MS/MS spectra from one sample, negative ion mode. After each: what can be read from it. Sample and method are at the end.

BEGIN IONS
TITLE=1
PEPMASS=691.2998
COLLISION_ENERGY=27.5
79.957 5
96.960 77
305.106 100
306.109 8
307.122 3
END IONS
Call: Formula candidates: C37H47N4O5S2- (100% of fragment height). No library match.

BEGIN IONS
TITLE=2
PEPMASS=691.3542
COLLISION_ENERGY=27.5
59.014 12 C2H3O2-
71.014 12 C3H3O2-
83.050 5 C5H7O-
89.024 5 C3H5O3-
97.066 3
101.024 6 C4H5O3-
113.024 4 C5H5O3-
151.113 14 C10H15O-
169.123 80 C10H17O2-
170.127 4
171.103 5 C9H15O3-
209.118 42 C12H17O3-
211.134 10 C12H19O3-
213.113 10 C11H17O4-
227.129 4
253.092 4
449.202 6 C20H33O11-
637.322 12 C33H49O12- loss of 3 H2O
655.334 4 C33H51O13- loss of 2 H2O
659.328 100 C32H51O14- loss of CH4O
660.330 18
691.352 12 C33H55O15- (precursor)
END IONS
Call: Tentatively the lipid MGDG 24:3;O5 (C33H56O15, [M-H]-). Confidence 0.56.

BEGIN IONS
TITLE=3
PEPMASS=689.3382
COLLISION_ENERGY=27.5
59.014 11 C2H3O2-
71.014 9 C3H3O2-
83.050 5 C5H7O-
89.024 5 C3H5O3-
99.009 19 C4H3O3-
101.024 6 C4H5O3-
125.024 5 C6H5O3-
125.097 7 C8H13O-
137.024 6 C7H5O3-
163.113 16 C11H15O-
171.103 21 C9H15O3-
181.123 21 C11H17O2-
199.134 11 C11H19O3-
201.114 5 C10H17O4-
207.102 32 C12H15O3-
209.118 75 C12H17O3-
225.113 46 C12H17O4-
227.128 8
243.123 23 C12H19O5-
253.092 5
479.214 7 C21H35O12-
689.338 100 C33H53O15- (precursor)
END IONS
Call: Tentatively the lipid MGDG 24:4;O5 (C33H54O15, [M-H]-). Confidence 0.75.

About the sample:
Species named by the depositors: Camellia sinensis
Instrument: Q Exactive
Project: Reference metabolome of Camellia sinensis, several tissues, redundant spectra removed
